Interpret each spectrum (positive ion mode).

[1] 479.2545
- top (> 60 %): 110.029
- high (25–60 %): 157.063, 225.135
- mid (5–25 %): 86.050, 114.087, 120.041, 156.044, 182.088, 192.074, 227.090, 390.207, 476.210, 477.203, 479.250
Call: Not annotated. RT 3.3 min.

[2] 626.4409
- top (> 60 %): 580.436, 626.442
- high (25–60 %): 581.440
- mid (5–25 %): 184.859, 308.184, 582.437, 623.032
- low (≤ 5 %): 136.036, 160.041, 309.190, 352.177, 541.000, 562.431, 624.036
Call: Neutral losses: CH2O2 to 580.436. Ranked ion formulas (unconfirmed): C33H60N3O8+ (70% of fragment height). RT 6.4 min.

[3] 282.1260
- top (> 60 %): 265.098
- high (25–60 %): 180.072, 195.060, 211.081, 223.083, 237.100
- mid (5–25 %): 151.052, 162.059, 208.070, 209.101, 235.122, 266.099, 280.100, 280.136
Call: Neutral losses: NH3 to 265.098. RT 2.2 min.

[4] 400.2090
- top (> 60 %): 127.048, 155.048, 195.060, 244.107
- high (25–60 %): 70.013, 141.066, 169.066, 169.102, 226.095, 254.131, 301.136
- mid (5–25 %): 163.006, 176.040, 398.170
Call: Low-mass fragments fit 169.102 C13H13+. RT 0.7 min.

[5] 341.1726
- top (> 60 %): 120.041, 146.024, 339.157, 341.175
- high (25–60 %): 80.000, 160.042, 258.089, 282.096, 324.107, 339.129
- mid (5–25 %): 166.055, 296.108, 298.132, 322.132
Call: Ranked ion formulas (unconfirmed): C16H25N2O6+ (58% of fragment height). RT 3.2 min.

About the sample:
Source: Paenibacillus peoriae
Mass spectrometer: impact HD
Preparation in this study: Extraction with 50% methanol-water; UPLC with Kinetex 1.7 um C18 column (50x2.1 mm); Bruker Maxis Impact Q-TOF, ESI positive mode, MS/MS.
Extract: 50% methanol in water
Material: ground coffee culture extract
Time: day 0
Data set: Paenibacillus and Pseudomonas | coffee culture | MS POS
